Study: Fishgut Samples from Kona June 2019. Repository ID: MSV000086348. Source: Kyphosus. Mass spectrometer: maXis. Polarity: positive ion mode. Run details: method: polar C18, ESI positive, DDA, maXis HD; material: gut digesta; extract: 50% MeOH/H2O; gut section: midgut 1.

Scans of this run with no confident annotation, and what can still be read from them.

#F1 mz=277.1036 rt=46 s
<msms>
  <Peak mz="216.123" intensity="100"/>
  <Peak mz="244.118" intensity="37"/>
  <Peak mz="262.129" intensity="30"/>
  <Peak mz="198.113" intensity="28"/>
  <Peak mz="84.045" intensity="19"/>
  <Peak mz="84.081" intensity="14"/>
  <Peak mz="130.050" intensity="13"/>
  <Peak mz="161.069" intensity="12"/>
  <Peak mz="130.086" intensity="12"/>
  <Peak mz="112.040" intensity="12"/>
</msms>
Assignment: Fragments with one fitting formula: 130.050 C5H8NO3+, 112.040 C5H6NO2+, 84.081 C5H10N+, 84.045 C4H6NO+.

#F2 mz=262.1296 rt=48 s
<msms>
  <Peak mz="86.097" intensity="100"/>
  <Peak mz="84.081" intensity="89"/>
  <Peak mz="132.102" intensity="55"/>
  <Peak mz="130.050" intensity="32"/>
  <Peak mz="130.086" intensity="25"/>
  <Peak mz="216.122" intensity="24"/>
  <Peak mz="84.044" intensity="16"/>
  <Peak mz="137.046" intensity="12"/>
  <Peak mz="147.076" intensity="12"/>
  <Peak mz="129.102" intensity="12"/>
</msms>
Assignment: C11H20NO6+; most likely C11H19NO6 as [M+H]+. No structure assigned. Likely class: Carboxylic acids and derivatives. (p = 0.82).
Fragment ions: 216.122 C10H18NO4+ (CH2O2 lost); 132.102 C6H14NO2+; 130.086 C6H12NO2+; 130.050 C5H8NO3+; 86.097 C5H12N+; 84.081 C5H10N+; 84.044 C4H6NO+

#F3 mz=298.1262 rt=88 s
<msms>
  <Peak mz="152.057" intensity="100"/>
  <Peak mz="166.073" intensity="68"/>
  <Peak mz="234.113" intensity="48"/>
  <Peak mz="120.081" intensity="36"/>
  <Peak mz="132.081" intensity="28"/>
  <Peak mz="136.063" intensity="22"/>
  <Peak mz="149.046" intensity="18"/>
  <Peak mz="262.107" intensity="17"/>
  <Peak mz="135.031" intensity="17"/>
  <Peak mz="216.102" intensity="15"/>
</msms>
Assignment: Fragments with one fitting formula: 132.081 C9H10N+.

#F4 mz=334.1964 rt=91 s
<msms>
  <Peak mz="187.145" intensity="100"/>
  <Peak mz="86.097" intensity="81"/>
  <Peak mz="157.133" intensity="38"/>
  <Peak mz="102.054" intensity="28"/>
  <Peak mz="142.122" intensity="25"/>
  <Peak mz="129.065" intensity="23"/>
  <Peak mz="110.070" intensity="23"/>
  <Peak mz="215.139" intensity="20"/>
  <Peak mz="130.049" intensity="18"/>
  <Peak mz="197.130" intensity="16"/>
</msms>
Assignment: C14H28N3O6+; most likely C14H27N3O6 as [M+H]+. No structure assigned. A better scan would help confirm this. (p = 0.88).
Candidates for C14H27N3O6 [M+H]+, with the chance of each: Leu-Thr-Thr, CC(C)CC(N)C(=O)NC(C(=O)NC(C(=O)O)C(C)O)C(C)O 0.12; Ile-Thr-Thr, CCC(C)C(N)C(=O)NC(C(=O)NC(C(=O)O)C(C)O)C(C)O 0.07; none of these 0.81
Fragment ions: 215.139 C10H19N2O3+; 197.130 C10H17N2O2+; 187.145 C9H19N2O2+; 157.133 C8H17N2O+; 142.122 C8H16NO+; 130.049 C5H8NO3+; 86.097 C5H12N+

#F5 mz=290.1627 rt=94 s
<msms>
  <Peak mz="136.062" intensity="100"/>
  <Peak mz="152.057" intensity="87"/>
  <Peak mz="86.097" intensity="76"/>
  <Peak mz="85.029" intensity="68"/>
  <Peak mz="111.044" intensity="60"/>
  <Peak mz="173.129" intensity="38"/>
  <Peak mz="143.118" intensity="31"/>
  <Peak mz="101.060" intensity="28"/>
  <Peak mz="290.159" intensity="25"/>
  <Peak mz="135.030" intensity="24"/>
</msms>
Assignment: Fragments with one fitting formula: 86.097 C5H12N+, 85.029 C4H5O2+.

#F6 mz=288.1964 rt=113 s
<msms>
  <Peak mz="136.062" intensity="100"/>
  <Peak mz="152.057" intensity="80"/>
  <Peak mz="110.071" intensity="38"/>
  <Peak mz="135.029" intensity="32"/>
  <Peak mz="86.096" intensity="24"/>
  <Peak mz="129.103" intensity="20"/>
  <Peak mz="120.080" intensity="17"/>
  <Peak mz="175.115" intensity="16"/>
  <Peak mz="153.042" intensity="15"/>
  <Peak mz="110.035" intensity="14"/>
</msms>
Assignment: Fragments with one fitting formula: 110.071 C5H8N3+.

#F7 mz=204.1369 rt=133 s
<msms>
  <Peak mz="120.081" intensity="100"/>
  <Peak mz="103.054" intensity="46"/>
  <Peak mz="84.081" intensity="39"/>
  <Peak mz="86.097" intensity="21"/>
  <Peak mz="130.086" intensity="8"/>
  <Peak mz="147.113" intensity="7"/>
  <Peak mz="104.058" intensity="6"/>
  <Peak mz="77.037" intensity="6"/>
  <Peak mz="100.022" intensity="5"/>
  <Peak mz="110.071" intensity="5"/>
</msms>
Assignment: Fragments with one fitting formula: 103.054 C8H7+, 86.097 C5H12N+, 84.081 C5H10N+.

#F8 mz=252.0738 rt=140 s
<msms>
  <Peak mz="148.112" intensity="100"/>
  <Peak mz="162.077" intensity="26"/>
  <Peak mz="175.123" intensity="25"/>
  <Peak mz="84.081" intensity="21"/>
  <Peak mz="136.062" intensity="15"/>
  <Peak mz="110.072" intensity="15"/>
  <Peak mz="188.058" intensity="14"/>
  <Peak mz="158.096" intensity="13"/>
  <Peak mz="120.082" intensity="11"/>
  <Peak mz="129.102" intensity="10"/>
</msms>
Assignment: Precursor loses CH2O2 + H2O to 188.058. Fragments with one fitting formula: 84.081 C5H10N+.
